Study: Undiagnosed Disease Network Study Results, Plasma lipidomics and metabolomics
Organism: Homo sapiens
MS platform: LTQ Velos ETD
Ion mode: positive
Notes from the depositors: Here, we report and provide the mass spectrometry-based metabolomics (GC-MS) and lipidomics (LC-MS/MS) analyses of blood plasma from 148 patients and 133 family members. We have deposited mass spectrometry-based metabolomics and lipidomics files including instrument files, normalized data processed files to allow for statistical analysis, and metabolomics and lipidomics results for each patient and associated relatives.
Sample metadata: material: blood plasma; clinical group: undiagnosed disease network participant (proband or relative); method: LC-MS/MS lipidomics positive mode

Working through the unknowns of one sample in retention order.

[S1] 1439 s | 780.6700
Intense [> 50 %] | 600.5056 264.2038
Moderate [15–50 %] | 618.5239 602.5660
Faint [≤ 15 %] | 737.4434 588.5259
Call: Ion formula C47H90NO7+; adduct and structure open. This scan alone may not settle the call. Some main peaks are unassigned, so the spectrum may be mixed.

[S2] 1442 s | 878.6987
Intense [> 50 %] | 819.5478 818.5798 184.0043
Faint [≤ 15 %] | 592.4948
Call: Tentative composition C52H97NO7P+. This scan alone may not settle the call.

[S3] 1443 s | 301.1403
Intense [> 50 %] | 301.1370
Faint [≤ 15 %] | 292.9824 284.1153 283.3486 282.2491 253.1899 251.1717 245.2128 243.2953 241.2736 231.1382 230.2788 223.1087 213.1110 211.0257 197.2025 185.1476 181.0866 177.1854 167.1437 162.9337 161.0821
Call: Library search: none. No confident formula. Precursor loses NH3 to 284.1153. Low-mass fragments fit 161.0821 C8H9N4+.

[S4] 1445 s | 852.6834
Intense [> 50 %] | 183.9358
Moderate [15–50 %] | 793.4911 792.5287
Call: Tentative composition C50H95NO7P+. This scan alone may not settle the call.

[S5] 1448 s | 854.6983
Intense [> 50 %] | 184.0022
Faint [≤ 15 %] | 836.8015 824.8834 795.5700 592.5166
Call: Tentative composition C50H97NO7P+. This scan alone may not settle the call.

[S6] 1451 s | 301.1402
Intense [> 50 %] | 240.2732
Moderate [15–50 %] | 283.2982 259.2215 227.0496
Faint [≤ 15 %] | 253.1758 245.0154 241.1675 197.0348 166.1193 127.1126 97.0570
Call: Ion formula C16H22NaO4+; adduct and structure open. Another ion of the same compound would help confirm this.

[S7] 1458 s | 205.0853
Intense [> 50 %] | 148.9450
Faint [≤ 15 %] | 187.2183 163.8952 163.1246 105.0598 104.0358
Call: Tentative composition C12H13O3+. This scan alone may not settle the call. Some main peaks are unassigned, so the spectrum may be mixed.

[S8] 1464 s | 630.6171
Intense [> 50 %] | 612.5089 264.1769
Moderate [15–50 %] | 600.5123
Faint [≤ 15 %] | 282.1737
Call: Ion formula C42H80NO2+; adduct and structure open. This scan alone may not settle the call. Some main peaks are unassigned, so the spectrum may be mixed.

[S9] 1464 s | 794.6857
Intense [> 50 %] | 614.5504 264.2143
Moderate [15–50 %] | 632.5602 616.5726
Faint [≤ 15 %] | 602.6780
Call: Likely formula C48H93NO8 ([M+H-H2O]+, ion C48H92NO7+). Likely class: Sphingolipids. This scan alone may not settle the call.
Annotated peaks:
632.5602 C40H74NO4+

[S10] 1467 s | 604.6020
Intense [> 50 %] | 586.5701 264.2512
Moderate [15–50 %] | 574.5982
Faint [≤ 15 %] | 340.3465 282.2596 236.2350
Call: Probably Cer 40:1;O2, C40H79NO3, as [M+H-H2O]+. This scan alone may not settle the call.
Annotated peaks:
586.5701 C40H74O2+•

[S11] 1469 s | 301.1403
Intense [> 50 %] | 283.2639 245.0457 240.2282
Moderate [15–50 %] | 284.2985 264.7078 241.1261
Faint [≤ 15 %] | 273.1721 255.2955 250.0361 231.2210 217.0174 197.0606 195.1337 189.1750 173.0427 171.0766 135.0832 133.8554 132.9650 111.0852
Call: Ion formula C16H22NaO4+; adduct and structure open. Another ion of the same compound would help confirm this.

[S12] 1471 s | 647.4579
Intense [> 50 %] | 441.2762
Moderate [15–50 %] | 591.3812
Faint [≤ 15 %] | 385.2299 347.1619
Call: Ion formula C42H64O3P+; adduct and structure open. This scan alone may not settle the call.

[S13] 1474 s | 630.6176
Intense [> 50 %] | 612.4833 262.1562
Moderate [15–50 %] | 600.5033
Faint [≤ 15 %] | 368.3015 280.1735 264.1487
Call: Ion formula C42H80NO2+; adduct and structure open. This scan alone may not settle the call. Some main peaks are unassigned, so the spectrum may be mixed.

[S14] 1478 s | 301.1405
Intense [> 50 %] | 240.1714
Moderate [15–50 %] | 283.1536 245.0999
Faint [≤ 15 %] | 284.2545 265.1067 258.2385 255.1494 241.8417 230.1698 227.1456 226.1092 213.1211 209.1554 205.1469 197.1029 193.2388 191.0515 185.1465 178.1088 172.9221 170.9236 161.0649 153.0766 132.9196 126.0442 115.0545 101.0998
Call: Tentative composition C16H22NaO4+. This scan alone may not settle the call.

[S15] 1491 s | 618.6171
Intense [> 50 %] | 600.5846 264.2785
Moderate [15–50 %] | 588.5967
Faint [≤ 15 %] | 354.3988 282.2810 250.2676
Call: Tentatively the lipid Cer 41:1;O2 (C41H81NO3, [M+H-H2O]+). Some main peaks are unassigned, so the spectrum may be mixed.

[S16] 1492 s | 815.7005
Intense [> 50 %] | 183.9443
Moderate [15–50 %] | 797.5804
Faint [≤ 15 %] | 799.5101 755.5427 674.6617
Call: Ion formula C47H96N2O6P+; adduct and structure open. This scan alone may not settle the call. Some main peaks are unassigned, so the spectrum may be mixed.

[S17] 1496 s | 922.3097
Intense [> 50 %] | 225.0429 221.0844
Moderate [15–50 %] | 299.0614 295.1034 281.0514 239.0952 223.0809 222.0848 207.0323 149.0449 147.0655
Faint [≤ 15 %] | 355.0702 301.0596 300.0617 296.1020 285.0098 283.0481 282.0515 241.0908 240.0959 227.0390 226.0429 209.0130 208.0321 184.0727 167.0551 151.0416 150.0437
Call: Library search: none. No confident formula. Low-mass fragments fit 149.0449 C5H9O5+, 147.0655 C6H11O4+.

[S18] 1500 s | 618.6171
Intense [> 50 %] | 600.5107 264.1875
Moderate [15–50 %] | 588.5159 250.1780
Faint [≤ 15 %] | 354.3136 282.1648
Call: Ion formula C41H80NO2+; adduct and structure open. This scan alone may not settle the call. Some main peaks are unassigned, so the spectrum may be mixed.

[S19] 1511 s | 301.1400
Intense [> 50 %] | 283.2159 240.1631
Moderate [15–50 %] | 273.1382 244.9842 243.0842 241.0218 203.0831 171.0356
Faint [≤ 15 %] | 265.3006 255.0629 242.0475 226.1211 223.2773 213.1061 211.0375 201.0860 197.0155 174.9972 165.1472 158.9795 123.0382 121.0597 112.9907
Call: Tentative composition C16H22NaO4+. This scan alone may not settle the call.
